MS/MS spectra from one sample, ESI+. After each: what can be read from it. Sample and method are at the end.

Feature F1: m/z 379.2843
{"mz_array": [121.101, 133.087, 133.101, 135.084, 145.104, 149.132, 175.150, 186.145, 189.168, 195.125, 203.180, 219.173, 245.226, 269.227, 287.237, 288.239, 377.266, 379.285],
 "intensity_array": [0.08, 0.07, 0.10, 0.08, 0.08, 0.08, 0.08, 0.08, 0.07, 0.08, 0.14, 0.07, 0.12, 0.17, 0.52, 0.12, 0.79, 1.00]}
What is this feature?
Ion formula probably C23H39O4+. It comes off at 578 s.

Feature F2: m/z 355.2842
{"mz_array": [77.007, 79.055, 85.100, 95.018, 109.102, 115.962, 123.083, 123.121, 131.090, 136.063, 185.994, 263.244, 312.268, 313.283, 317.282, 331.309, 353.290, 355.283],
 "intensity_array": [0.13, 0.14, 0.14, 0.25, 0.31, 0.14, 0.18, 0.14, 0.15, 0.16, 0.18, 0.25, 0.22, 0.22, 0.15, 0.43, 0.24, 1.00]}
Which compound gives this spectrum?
Ion formula C21H39O4+; adduct and structure open. This scan alone may not settle the call. Much of the strong signal is not assigned to this ion. It comes off at 586 s.

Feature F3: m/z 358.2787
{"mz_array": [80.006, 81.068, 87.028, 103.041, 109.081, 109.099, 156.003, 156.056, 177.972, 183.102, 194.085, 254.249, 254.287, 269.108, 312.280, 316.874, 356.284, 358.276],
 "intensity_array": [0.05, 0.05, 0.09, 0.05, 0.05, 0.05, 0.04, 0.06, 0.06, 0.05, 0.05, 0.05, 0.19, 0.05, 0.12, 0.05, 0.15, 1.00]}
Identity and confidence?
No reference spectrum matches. No formula scored well. Fragments with one fitting formula: 156.056 C9H6N3+. It comes off at 588 s.

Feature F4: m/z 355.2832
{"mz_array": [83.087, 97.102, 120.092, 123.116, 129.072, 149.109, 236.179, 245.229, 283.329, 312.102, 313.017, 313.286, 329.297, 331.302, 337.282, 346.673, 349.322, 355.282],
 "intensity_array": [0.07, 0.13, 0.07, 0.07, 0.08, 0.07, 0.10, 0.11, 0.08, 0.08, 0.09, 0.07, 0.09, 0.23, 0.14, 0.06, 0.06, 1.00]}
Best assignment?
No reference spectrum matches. No formula scored well. Fragments with one fitting formula: 123.116 C9H15+, 97.102 C7H13+. It comes off at 577 s.

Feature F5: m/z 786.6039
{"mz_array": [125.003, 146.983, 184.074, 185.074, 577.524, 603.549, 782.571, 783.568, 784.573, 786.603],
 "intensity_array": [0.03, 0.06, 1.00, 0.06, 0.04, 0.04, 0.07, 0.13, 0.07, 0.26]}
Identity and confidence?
Ion formula C44H85NO8P+; adduct and structure open. Class: Glycerophospholipids. This scan alone may not settle the call. (p = 0.96). It comes off at 591 s.
Fragment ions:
  184.074 C5H15NO4P+
  786.603 precursor

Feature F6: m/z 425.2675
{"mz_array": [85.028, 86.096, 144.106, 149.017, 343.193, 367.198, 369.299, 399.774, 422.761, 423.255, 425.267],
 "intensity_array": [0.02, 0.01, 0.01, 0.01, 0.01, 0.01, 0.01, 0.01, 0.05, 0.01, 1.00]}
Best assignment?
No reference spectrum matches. No formula scored well. Fragments with one fitting formula: 86.096 C5H12N+, 85.028 C4H5O2+. It comes off at 574 s.

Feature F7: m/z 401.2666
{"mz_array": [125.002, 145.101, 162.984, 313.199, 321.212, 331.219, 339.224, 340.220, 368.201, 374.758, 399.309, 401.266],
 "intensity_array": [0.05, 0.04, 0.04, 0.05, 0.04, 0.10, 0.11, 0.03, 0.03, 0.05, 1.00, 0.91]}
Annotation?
Ion formula probably C23H38NaO4+. Another ion of the same compound would help confirm this. Much of the strong signal is not assigned to this ion. It comes off at 581 s.

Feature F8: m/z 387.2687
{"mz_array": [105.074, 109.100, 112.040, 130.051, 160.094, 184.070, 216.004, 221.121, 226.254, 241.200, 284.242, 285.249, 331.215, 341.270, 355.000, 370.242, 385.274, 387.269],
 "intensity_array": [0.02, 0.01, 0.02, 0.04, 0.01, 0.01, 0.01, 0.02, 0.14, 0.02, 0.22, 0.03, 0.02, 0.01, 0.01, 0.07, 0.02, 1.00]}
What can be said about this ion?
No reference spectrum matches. Tentative formulas, best first: C20H39N2O3S+ (55% of fragment height). If right, neutral C20H38N2O3S, [M+H]+. If C20H39N2O3S+: assigned ions: 370.242 C20H36NO3S+, 284.242 C17H34NS+, 241.200 C15H29S+, 226.254 C15H32N+, 221.121 C10H21O3S+, 112.040 C5H6NO2+, 105.074 C5H13S+. Precursor loses NH3 to 370.242. It comes off at 576 s.

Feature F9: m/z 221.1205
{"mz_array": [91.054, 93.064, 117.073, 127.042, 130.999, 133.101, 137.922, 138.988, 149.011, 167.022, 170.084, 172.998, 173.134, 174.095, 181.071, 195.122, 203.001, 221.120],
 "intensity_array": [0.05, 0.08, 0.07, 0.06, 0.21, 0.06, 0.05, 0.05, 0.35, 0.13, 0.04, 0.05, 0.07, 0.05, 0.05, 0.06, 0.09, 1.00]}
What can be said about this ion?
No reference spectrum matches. No formula scored well. It comes off at 573 s.

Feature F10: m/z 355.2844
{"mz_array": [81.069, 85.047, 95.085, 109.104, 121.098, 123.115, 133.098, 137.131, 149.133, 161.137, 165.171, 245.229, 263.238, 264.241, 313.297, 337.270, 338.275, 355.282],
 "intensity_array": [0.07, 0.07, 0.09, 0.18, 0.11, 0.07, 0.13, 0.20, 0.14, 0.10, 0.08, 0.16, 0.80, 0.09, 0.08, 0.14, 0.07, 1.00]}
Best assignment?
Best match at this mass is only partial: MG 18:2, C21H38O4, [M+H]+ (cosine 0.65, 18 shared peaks). Tentative formulas, best first: C21H39O4+ (22% of fragment height). Fragments with one fitting formula: 149.133 C11H17+, 81.069 C6H9+. It comes off at 581 s.

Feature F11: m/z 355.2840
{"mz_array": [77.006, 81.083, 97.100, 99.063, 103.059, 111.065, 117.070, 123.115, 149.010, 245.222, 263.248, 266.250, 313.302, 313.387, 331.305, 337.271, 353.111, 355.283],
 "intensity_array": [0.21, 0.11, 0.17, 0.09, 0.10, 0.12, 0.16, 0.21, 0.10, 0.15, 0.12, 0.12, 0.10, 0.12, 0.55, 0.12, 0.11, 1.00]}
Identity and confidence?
Ion formula C21H39O4+; adduct and structure open. This scan alone may not settle the call. It comes off at 576 s.

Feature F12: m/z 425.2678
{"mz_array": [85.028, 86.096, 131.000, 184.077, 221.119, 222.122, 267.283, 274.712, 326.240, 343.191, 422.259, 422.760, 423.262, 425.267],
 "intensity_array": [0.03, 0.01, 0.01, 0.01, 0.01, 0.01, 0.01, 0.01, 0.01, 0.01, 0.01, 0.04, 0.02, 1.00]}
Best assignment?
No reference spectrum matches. No formula scored well. Fragments with one fitting formula: 86.096 C5H12N+, 85.028 C4H5O2+. It comes off at 573 s.

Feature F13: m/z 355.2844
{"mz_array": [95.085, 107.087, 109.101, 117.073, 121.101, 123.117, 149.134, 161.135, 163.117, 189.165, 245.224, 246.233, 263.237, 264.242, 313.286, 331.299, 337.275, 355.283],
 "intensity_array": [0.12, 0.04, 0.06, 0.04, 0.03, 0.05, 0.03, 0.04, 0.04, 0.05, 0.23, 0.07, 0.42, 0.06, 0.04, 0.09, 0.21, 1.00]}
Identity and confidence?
A weak lead: MG 18:2, C21H38O4, [M+H]+. This scan alone may not settle the call. (p = 0.69). It comes off at 582 s.
Fragment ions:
  95.085 C7H11+
  107.087 C8H11+
  109.101 C8H13+
  121.101 C9H13+
  123.117 C9H15+
  189.165 C14H21+ (loss of C7H18O4)
  246.233 C18H30+•
  263.237 C18H31O+ (loss of C3H8O3)
  337.275 C21H37O3+ (loss of H2O)
  355.283 precursor

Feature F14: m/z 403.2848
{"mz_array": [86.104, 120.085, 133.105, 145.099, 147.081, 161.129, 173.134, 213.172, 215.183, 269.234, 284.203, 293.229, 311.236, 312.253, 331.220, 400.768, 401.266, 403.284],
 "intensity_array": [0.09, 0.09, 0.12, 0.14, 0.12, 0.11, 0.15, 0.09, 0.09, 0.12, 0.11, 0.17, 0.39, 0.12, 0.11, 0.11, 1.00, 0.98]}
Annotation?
Ion formula probably C25H39O4+. It comes off at 576 s.

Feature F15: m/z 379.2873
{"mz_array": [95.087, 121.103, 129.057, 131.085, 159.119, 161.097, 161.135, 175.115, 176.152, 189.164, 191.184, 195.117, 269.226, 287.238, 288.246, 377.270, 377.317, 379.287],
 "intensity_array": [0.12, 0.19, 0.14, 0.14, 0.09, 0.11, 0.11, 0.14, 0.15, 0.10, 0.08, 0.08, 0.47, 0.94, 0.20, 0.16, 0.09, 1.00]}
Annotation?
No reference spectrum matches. No formula scored well. It comes off at 577 s.

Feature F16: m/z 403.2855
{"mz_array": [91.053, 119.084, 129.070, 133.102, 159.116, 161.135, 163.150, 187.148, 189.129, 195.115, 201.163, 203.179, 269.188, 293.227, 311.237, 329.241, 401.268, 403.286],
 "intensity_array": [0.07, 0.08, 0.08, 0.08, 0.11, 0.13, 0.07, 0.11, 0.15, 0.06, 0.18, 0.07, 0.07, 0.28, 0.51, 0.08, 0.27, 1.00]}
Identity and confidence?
Ion formula C25H39O4+; adduct and structure open. It comes off at 575 s.

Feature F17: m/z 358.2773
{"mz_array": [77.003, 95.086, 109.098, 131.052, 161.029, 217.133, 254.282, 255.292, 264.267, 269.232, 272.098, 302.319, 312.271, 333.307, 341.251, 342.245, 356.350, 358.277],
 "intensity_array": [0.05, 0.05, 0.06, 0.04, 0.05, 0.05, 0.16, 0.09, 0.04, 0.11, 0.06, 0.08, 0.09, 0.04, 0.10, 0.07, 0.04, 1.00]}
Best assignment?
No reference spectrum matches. No formula scored well. Precursor loses NH3 to 341.251, CH2O2 to 312.271. Fragments with one fitting formula: 95.086 C7H11+. It comes off at 589 s.

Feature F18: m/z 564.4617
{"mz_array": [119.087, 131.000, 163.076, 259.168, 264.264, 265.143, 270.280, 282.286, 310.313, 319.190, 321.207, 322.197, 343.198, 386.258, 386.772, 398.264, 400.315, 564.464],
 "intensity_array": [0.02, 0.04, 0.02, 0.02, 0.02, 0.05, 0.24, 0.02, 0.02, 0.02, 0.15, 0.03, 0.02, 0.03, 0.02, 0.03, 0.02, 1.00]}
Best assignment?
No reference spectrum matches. Tentative formulas, best first: C34H62NO5+ (34% of fragment height). It comes off at 579 s.

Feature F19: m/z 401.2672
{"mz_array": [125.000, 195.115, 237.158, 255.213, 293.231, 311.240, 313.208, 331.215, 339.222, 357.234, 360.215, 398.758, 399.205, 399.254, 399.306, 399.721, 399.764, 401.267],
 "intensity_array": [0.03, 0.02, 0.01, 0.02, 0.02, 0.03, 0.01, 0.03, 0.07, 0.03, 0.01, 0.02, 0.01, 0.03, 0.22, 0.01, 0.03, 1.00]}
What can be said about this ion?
Ion formula probably C23H38NaO4+. Another ion of the same compound would help confirm this. It comes off at 578 s.

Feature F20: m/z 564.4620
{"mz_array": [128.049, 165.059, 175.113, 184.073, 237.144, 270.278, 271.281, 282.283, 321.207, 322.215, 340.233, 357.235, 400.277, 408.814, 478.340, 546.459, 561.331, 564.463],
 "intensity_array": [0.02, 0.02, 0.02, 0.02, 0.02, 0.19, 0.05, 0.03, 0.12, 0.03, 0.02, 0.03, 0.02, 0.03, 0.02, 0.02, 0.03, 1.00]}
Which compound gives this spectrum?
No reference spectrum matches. Tentative formulas, best first: C34H62NO5+ (40% of fragment height). It comes off at 587 s.

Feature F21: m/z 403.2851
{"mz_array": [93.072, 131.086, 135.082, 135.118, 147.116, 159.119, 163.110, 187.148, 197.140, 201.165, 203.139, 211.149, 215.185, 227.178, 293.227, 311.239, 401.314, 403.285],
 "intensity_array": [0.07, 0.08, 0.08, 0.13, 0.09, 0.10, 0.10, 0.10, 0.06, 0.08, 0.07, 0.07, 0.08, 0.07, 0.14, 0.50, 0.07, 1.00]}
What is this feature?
Ion formula probably C25H39O4+. It comes off at 574 s.

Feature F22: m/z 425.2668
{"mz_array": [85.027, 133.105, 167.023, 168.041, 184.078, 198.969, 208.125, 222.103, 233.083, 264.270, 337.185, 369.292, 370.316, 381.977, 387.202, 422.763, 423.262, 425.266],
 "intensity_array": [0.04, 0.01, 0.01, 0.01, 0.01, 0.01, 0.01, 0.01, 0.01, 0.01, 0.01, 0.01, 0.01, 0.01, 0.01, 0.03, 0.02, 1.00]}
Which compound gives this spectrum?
Ion formula probably C20H42O7P+. This scan alone may not settle the call. It comes off at 575 s.

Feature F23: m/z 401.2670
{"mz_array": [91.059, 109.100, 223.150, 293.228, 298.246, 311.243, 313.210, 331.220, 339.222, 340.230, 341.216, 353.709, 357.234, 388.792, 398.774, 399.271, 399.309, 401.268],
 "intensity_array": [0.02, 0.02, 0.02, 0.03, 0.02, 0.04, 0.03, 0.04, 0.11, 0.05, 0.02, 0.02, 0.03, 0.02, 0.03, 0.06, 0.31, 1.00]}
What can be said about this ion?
Ion formula C23H38NaO4+; adduct and structure open. Another ion of the same compound would help confirm this. It comes off at 577 s.

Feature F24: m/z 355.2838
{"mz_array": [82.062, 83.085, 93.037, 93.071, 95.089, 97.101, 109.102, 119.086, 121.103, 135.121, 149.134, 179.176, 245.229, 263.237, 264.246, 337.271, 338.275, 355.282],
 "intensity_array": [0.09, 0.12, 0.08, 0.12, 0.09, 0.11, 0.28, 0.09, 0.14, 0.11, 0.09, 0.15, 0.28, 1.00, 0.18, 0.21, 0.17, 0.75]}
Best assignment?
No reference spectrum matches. Tentative formulas, best first: C21H39O4+ (42% of fragment height). If right, neutral C21H38O4, [M+H]+. If C21H39O4+: assigned ions: 263.237 C18H31O+, 119.086 C9H11+, 109.102 C8H13+, 97.101 C7H13+, 93.071 C7H9+, 83.085 C6H11+. It comes off at 580 s.

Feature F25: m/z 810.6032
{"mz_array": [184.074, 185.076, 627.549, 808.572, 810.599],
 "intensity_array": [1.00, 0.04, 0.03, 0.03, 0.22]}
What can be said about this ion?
Probably PC 38:4, C46H84NO8P, as [M+H]+. (p = 0.88). It comes off at 586 s.
Fragment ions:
  184.074 C5H15NO4P+
  810.599 precursor

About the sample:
Organism: Mus musculus
Mass spectrometer: maXis
Run details: material: fetal liver; treatment: saline, Streptococcus
Dataset: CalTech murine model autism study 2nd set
